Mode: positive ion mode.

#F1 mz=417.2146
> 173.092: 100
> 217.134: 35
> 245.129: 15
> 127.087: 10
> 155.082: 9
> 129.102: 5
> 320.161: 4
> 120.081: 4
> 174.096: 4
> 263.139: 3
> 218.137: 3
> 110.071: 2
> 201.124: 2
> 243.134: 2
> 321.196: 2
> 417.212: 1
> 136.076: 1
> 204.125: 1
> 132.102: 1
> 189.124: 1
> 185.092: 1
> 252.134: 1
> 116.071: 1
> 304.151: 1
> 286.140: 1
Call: [M+H]+ of C21H28N4O5; a weak lead is O=C(O)CNC(=O)C1CCCN1C(=O)C(Cc1ccccc1)NC(=O)C1CCCN1 or something close to it. (p = 0.53). tR 2.4 min.
Fragment ions: m/z 417.212 C21H29N4O5+ (precursor); m/z 245.129 C14H17N2O2+; m/z 217.134 C13H17N2O+; m/z 173.092 C7H13N2O3+; m/z 155.082 C7H11N2O2+; m/z 127.087 C6H11N2O+
Possible structures for C21H28N4O5 [M+H]+ (probability): 0.53 O=C(O)CNC(=O)C1CCCN1C(=O)C(Cc1ccccc1)NC(=O)C1CCCN1; 0.47 none of these

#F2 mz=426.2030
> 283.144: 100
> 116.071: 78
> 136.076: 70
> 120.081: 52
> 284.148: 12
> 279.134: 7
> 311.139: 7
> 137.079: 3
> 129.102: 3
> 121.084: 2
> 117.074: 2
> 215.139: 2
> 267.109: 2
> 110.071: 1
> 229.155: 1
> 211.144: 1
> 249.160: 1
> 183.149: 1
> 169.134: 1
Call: Likely Phe-Tyr-Pro, NC(Cc1ccccc1)C(=O)NC(Cc1ccc(O)cc1)C(=O)N1CCCC1C(=O)O or a close isomer (C23H27N3O5, [M+H]+). (p = 0.75). tR 2.4 min.
Fragment ions: m/z 311.139 C18H19N2O3+; m/z 283.144 C17H19N2O2+; m/z 279.134 C14H19N2O4+; m/z 116.071 C5H10NO2+
Possible structures for C23H27N3O5 [M+H]+ (probability): 0.75 Phe-Tyr-Pro, NC(Cc1ccccc1)C(=O)NC(Cc1ccc(O)cc1)C(=O)N1CCCC1C(=O)O; 0.25 none of these

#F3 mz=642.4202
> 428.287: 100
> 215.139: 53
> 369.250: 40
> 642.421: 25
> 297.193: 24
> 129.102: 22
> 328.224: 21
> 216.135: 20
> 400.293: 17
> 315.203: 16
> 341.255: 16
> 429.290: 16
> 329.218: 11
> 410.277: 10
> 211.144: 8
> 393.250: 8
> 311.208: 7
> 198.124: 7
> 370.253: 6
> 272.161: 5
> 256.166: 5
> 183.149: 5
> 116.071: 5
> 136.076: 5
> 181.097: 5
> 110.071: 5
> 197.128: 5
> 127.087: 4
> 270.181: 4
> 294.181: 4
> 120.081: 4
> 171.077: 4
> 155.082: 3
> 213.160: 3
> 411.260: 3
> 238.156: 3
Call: Best ion formula, uncertain: C30H56N7O8+. (p = 0.75). tR 2.4 min.
Fragment ions: m/z 642.421 C30H56N7O8+ (precursor); m/z 428.287 C20H38N5O5+; m/z 400.293 C19H38N5O4+; m/z 341.255 C17H33N4O3+; m/z 329.218 C15H29N4O4+; m/z 315.203 C14H27N4O4+; m/z 311.208 C15H27N4O3+; m/z 297.193 C14H25N4O3+; m/z 272.161 C12H22N3O4+; m/z 256.166 C12H22N3O3+; m/z 216.135 C9H18N3O3+; m/z 215.139 C10H19N2O3+; m/z 211.144 C11H19N2O2+; m/z 198.124 C9H16N3O2+; m/z 197.128 C10H17N2O2+; m/z 183.149 C10H19N2O+; m/z 181.097 C9H13N2O2+; m/z 116.071 C5H10NO2+; m/z 110.071 C5H8N3+

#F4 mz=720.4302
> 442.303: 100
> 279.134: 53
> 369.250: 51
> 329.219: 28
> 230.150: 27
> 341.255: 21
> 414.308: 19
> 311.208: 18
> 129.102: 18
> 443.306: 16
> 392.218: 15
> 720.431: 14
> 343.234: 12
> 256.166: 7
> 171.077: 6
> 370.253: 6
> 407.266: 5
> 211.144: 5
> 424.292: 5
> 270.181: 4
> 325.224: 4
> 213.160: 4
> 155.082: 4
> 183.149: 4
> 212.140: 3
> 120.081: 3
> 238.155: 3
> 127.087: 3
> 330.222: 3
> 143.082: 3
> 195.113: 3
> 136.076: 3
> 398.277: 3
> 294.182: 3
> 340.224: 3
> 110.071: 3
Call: [M+H]+ of C35H57N7O9; a weak lead is CCC(C)C(NC(=O)C(NC(=O)C(CCCCN)NC(=O)C(N)C(C)O)C(C)C)C(=O)N1CCCC1C(=O)NC(Cc1ccc(O)cc1)C(=O)O or something close to it. (p = 0.50). tR 2.4 min.
Fragment ions: m/z 720.431 C35H58N7O9+ (precursor); m/z 414.308 C20H40N5O4+; m/z 343.234 C16H31N4O4+; m/z 341.255 C17H33N4O3+; m/z 329.219 C15H29N4O4+; m/z 325.224 C16H29N4O3+; m/z 279.134 C14H19N2O4+; m/z 270.181 C13H24N3O3+; m/z 256.166 C12H22N3O3+; m/z 230.150 C10H20N3O3+; m/z 211.144 C11H19N2O2+; m/z 171.077 C7H11N2O3+

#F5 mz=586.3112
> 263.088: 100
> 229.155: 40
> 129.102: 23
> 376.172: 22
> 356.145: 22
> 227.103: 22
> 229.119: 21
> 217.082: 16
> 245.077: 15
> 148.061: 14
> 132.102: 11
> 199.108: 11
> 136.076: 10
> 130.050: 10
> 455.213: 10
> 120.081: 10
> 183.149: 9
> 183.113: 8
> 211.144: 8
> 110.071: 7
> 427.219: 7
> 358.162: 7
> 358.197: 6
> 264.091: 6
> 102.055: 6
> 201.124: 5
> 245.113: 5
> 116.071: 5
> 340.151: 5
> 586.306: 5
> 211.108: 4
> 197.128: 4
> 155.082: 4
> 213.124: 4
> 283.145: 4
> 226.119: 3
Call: Likely formula C26H43N5O10 ([M+H]+, ion C26H44N5O10+). (p = 0.80). tR 2.4 min.
Fragment ions: m/z 586.306 C26H44N5O10+ (precursor); m/z 455.213 C20H31N4O8+; m/z 427.219 C19H31N4O7+; m/z 376.172 C15H26N3O8+; m/z 358.197 C16H28N3O6+; m/z 358.162 C15H24N3O7+; m/z 356.145 C15H22N3O7+; m/z 340.151 C15H22N3O6+; m/z 263.088 C9H15N2O7+; m/z 245.113 C10H17N2O5+; m/z 245.077 C9H13N2O6+; m/z 229.155 C11H21N2O3+; m/z 229.119 C10H17N2O4+; m/z 227.103 C10H15N2O4+; m/z 217.082 C8H13N2O5+; m/z 211.144 C11H19N2O2+; m/z 211.108 C10H15N2O3+; m/z 201.124 C9H17N2O3+; m/z 199.108 C9H15N2O3+; m/z 197.128 C10H17N2O2+; m/z 183.149 C10H19N2O+; m/z 183.113 C9H15N2O2+; m/z 148.061 C5H10NO4+; m/z 132.102 C6H14NO2+; m/z 130.050 C5H8NO3+; m/z 116.071 C5H10NO2+; m/z 110.071 C5H8N3+; m/z 102.055 C4H8NO2+

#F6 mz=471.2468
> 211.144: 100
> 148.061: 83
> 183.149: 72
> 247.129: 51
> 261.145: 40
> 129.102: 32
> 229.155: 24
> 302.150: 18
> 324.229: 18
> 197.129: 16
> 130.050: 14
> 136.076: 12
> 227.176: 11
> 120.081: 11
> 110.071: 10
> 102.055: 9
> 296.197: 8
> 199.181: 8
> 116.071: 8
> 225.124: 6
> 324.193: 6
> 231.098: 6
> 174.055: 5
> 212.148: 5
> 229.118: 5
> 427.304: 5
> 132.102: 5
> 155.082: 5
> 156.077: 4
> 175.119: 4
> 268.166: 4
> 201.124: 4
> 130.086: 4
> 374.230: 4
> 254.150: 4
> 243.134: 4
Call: Likely formula C21H34N4O8 ([M+H]+, ion C21H35N4O8+). (p = 0.87). tR 2.4 min.
Fragment ions: m/z 324.229 C17H30N3O3+; m/z 324.193 C16H26N3O4+; m/z 296.197 C15H26N3O3+; m/z 268.166 C13H22N3O3+; m/z 261.145 C11H21N2O5+; m/z 247.129 C10H19N2O5+; m/z 231.098 C9H15N2O5+; m/z 229.155 C11H21N2O3+; m/z 229.118 C10H17N2O4+; m/z 227.176 C12H23N2O2+; m/z 225.124 C11H17N2O3+; m/z 211.144 C11H19N2O2+; m/z 201.124 C9H17N2O3+; m/z 199.181 C11H23N2O+; m/z 197.129 C10H17N2O2+; m/z 183.149 C10H19N2O+; m/z 175.119 C6H15N4O2+; m/z 174.055 C10H8NO2+; m/z 156.077 C6H10N3O2+; m/z 155.082 C7H11N2O2+; m/z 148.061 C5H10NO4+; m/z 132.102 C6H14NO2+; m/z 130.050 C5H8NO3+; m/z 116.071 C5H10NO2+; m/z 110.071 C5H8N3+; m/z 102.055 C4H8NO2+

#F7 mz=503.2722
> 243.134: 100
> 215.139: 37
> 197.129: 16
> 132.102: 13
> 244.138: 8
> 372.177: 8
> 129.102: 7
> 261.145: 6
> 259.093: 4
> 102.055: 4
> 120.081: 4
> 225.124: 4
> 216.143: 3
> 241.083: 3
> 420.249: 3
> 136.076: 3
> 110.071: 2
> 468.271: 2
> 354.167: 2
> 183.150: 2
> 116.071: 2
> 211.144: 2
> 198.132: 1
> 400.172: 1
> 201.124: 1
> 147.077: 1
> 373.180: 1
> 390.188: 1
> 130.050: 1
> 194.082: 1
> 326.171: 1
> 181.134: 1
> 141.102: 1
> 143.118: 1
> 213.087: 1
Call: [M+H]+ of C22H38N4O9; a weak lead is CC(C)CC(N)C(=O)NC(CCC(=O)O)C(=O)NC(CCC(=O)O)C(=O)NC(CC(C)C)C(=O)O or something close to it. (p = 0.51). tR 2.5 min.
Fragment ions: m/z 372.177 C16H26N3O7+; m/z 261.145 C11H21N2O5+; m/z 259.093 C10H15N2O6+; m/z 243.134 C11H19N2O4+; m/z 215.139 C10H19N2O3+; m/z 197.129 C10H17N2O2+; m/z 132.102 C6H14NO2+
Possible structures for C22H38N4O9 [M+H]+ (probability): 0.16 CC(C)CC(N)C(=O)NC(CCC(=O)O)C(=O)NC(CCC(=O)O)C(=O)NC(CC(C)C)C(=O)O; 0.84 none of these

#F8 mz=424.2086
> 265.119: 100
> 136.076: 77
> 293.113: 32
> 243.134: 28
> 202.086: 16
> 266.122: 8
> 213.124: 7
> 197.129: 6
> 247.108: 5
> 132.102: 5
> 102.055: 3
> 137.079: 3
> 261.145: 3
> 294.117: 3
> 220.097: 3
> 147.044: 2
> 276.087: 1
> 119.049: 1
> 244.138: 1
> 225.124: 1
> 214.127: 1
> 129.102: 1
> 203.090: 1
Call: [M+H]+ of C20H29N3O7; a weak lead is Tyr-Leu-Glu, CC(C)CC(NC(=O)C(N)Cc1ccc(O)cc1)C(=O)NC(CCC(=O)O)C(=O)O or something close to it. (p = 0.51). tR 2.5 min.
Fragment ions: m/z 293.113 C14H17N2O5+; m/z 265.119 C13H17N2O4+; m/z 247.108 C13H15N2O3+; m/z 243.134 C11H19N2O4+; m/z 213.124 C10H17N2O3+; m/z 202.086 C12H12NO2+; m/z 197.129 C10H17N2O2+; m/z 132.102 C6H14NO2+

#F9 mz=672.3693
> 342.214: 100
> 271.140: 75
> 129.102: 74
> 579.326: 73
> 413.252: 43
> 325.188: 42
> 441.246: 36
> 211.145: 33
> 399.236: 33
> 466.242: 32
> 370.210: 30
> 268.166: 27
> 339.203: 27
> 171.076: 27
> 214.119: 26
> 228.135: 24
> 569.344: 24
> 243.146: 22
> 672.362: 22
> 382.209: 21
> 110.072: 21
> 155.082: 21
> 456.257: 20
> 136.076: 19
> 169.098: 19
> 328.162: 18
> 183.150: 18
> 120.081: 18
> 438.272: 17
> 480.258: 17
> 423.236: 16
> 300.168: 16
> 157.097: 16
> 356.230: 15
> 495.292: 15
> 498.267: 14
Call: Best ion formula, uncertain: C28H50N9O10+. (p = 0.75). tR 2.5 min.
Fragment ions: m/z 672.362 C28H50N9O10+ (precursor); m/z 579.326 C26H43N8O7+ (C2H7NO3 lost); m/z 498.267 C21H36N7O7+; m/z 423.236 C19H31N6O5+; m/z 413.252 C18H33N6O5+; m/z 399.236 C17H31N6O5+; m/z 370.210 C16H28N5O5+; m/z 271.140 C11H19N4O4+; m/z 268.166 C13H22N3O3+; m/z 243.146 C10H19N4O3+; m/z 228.135 C10H18N3O3+; m/z 214.119 C9H16N3O3+; m/z 211.145 C11H19N2O2+; m/z 183.150 C10H19N2O+; m/z 171.076 C7H11N2O3+; m/z 169.098 C8H13N2O2+; m/z 157.097 C7H13N2O2+; m/z 155.082 C7H11N2O2+; m/z 110.072 C5H8N3+

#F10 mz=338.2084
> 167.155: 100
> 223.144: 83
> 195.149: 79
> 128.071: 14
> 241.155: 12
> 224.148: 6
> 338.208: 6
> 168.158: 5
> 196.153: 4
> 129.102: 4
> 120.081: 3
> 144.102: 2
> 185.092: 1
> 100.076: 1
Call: Likely formula C17H27N3O4 ([M+H]+, ion C17H28N3O4+). Class: Carboxylic acids and derivatives. (p = 0.89). tR 2.5 min.
Fragment ions: m/z 338.208 C17H28N3O4+ (precursor); m/z 241.155 C12H21N2O3+ (C5H7NO lost); m/z 223.144 C12H19N2O2+; m/z 195.149 C11H19N2O+; m/z 167.155 C10H19N2+; m/z 128.071 C6H10NO2+

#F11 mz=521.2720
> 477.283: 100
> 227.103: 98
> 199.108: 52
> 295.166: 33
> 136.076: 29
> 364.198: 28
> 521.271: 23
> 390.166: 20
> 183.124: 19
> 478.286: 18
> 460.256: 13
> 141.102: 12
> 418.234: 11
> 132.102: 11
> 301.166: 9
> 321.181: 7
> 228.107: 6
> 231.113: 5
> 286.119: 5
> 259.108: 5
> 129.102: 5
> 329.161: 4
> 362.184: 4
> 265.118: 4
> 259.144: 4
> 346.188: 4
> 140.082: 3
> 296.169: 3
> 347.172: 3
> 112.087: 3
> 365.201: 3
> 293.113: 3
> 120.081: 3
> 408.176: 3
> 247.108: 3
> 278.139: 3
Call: Best ion formula, uncertain: C24H37N6O7+. (p = 0.52). tR 2.5 min.
Fragment ions: m/z 521.271 C24H37N6O7+ (precursor); m/z 477.283 C23H37N6O5+ (CO2 lost); m/z 460.256 C23H34N5O5+ (CH3NO2 lost); m/z 418.234 C22H32N3O5+; m/z 390.166 C19H24N3O6+; m/z 364.198 C17H26N5O4+; m/z 329.161 C17H21N4O3+; m/z 321.181 C17H25N2O4+; m/z 295.166 C15H23N2O4+; m/z 286.119 C15H16N3O3+; m/z 265.118 C13H17N2O4+; m/z 259.144 C15H19N2O2+; m/z 259.108 C14H15N2O3+; m/z 231.113 C13H15N2O2+; m/z 227.103 C10H15N2O4+; m/z 199.108 C9H15N2O3+; m/z 183.124 C8H15N4O+; m/z 141.102 C7H13N2O+; m/z 132.102 C6H14NO2+

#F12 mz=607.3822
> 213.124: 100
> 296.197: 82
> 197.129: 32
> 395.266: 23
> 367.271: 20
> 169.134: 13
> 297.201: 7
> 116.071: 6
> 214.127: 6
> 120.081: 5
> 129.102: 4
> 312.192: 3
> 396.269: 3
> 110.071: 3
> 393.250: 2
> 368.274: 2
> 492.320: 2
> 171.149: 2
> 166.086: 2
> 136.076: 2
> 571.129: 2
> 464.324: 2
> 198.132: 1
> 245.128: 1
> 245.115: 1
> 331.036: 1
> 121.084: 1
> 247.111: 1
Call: [M+H]+ of C30H50N6O7; a weak lead is CC(C)C(NC(=O)C1CCCN1)C(=O)NC(C(=O)NC(C(=O)N1CCCC1C(=O)N1CCCC1C(=O)O)C(C)C)C(C)C or something close to it. (p = 0.65). tR 2.5 min.
Fragment ions: m/z 395.266 C20H35N4O4+; m/z 296.197 C15H26N3O3+; m/z 213.124 C10H17N2O3+; m/z 197.129 C10H17N2O2+; m/z 169.134 C9H17N2O+; m/z 116.071 C5H10NO2+
Possible structures for C30H50N6O7 [M+H]+ (probability): 0.65 CC(C)C(NC(=O)C1CCCN1)C(=O)NC(C(=O)NC(C(=O)N1CCCC1C(=O)N1CCCC1C(=O)O)C(C)C)C(C)C; 0.04 CC(C)C(N)C(=O)N1CCCC1C(=O)NC(C(=O)NC(C(=O)N1CCCC1C(=O)N1CCCC1C(=O)O)C(C)C)C(C)C (in silico); 0.31 none of these

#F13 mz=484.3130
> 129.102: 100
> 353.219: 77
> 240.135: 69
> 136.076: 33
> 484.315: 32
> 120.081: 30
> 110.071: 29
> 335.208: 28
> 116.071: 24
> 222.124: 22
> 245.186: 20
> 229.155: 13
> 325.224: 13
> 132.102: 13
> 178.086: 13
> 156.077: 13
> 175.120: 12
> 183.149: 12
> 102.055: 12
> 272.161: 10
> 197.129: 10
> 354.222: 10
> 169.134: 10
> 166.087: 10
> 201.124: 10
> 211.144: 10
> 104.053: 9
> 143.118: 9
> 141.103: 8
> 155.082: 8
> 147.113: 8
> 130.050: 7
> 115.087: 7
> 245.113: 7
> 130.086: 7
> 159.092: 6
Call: Likely formula C23H41N5O6 ([M+H]+, ion C23H42N5O6+). (p = 0.87). tR 2.6 min.
Fragment ions: m/z 484.315 C23H42N5O6+ (precursor); m/z 353.219 C17H29N4O4+; m/z 335.208 C17H27N4O3+; m/z 325.224 C16H29N4O3+; m/z 272.161 C12H22N3O4+; m/z 245.186 C12H25N2O3+; m/z 245.113 C10H17N2O5+; m/z 240.135 C11H18N3O3+; m/z 229.155 C11H21N2O3+; m/z 222.124 C11H16N3O2+; m/z 211.144 C11H19N2O2+; m/z 201.124 C9H17N2O3+; m/z 197.129 C10H17N2O2+; m/z 183.149 C10H19N2O+; m/z 178.086 C10H12NO2+; m/z 175.120 C6H15N4O2+; m/z 169.134 C9H17N2O+; m/z 166.087 C9H12NO2+; m/z 159.092 C10H11N2+; m/z 156.077 C6H10N3O2+; m/z 155.082 C7H11N2O2+; m/z 147.113 C6H15N2O2+; m/z 143.118 C7H15N2O+; m/z 141.103 C7H13N2O+; m/z 132.102 C6H14NO2+; m/z 130.086 C6H12NO2+; m/z 130.050 C5H8NO3+; m/z 116.071 C5H10NO2+; m/z 115.087 C5H11N2O+; m/z 110.071 C5H8N3+; m/z 102.055 C4H8NO2+

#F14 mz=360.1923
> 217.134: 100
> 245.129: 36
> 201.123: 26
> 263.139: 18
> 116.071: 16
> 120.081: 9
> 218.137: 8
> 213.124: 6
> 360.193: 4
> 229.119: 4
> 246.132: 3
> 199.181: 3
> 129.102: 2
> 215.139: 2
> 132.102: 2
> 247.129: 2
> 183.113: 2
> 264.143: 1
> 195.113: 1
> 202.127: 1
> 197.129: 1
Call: [M+H]+ of C19H25N3O4; a weak lead is Pro-Phe-Pro, O=C(NC(Cc1ccccc1)C(=O)N1CCCC1C(=O)O)C1CCCN1 or something close to it. Class: Polypeptides. (p = 0.51). tR 2.6 min.
Fragment ions: m/z 360.193 C19H26N3O4+ (precursor); m/z 263.139 C14H19N2O3+ (C5H7NO lost); m/z 245.129 C14H17N2O2+; m/z 229.119 C10H17N2O4+; m/z 217.134 C13H17N2O+; m/z 213.124 C10H17N2O3+; m/z 201.123 C9H17N2O3+; m/z 116.071 C5H10NO2+
Possible structures for C19H25N3O4 [M+H]+ (probability): 0.28 Pro-Phe-Pro, O=C(NC(Cc1ccccc1)C(=O)N1CCCC1C(=O)O)C1CCCN1; 0.22 Phe-Pro-Pro, NC(Cc1ccccc1)C(=O)N1CCCC1C(=O)N1CCCC1C(=O)O; 0.50 none of these

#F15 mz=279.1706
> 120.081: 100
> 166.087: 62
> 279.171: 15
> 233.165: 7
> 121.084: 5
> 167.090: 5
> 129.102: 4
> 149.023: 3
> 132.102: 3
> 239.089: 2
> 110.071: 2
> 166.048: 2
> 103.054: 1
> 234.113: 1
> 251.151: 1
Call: [M+H]+ of C15H22N2O3; a weak lead is H-Leu-Phe-OH, CC(C)CC(N)C(=O)NC(Cc1ccccc1)C(=O)O or something close to it. Class: Carboxylic acids and derivatives. This scan alone may not settle the call. (p = 0.54). tR 2.6 min.
Fragment ions: m/z 279.171 C15H23N2O3+ (precursor); m/z 233.165 C14H21N2O+ (CH2O2 lost); m/z 166.087 C9H12NO2+

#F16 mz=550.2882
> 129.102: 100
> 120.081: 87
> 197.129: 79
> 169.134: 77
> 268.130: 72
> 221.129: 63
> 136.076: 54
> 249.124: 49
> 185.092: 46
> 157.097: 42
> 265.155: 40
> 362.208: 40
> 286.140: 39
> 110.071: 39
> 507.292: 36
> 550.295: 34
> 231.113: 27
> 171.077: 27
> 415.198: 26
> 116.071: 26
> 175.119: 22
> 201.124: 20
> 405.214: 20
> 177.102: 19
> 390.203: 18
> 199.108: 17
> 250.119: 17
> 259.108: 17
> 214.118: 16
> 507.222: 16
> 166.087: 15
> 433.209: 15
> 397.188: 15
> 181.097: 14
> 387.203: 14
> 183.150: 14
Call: Best ion formula, uncertain: C26H40N5O8+. This scan alone may not settle the call. (p = 0.68). tR 2.6 min.
Fragment ions: m/z 433.209 C21H29N4O6+; m/z 415.198 C21H27N4O5+; m/z 405.214 C20H29N4O5+; m/z 397.188 C20H29O8+; m/z 390.203 C20H28N3O5+; m/z 362.208 C19H28N3O4+; m/z 286.140 C12H20N3O5+; m/z 268.130 C12H18N3O4+; m/z 265.155 C14H21N2O3+; m/z 259.108 C14H15N2O3+; m/z 250.119 C12H16N3O3+; m/z 249.124 C13H17N2O3+; m/z 231.113 C13H15N2O2+; m/z 221.129 C12H17N2O2+; m/z 214.118 C9H16N3O3+; m/z 201.124 C9H17N2O3+; m/z 199.108 C9H15N2O3+; m/z 197.129 C10H17N2O2+; m/z 185.092 C8H13N2O3+; m/z 183.150 C10H19N2O+; m/z 181.097 C9H13N2O2+; m/z 177.102 C10H13N2O+; m/z 175.119 C6H15N4O2+; m/z 171.077 C7H11N2O3+; m/z 169.134 C9H17N2O+; m/z 166.087 C9H12NO2+; m/z 157.097 C7H13N2O2+; m/z 116.071 C5H10NO2+; m/z 110.071 C5H8N3+

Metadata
Organism or sample type: Pleomorphomonas sp. CF100
Instrument: Q Exactive
Study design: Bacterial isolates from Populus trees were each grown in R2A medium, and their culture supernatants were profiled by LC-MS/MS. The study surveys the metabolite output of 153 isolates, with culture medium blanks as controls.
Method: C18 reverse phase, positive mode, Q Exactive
Material: culture supernatant
Strain: Pleomorphomonas sp. CF100
Medium: R2A
Extract: methanol-water (1:1)
Project: Populus trees 153 microbial isolates
Keywords: Populus tree, Plant-microbiome
MassIVE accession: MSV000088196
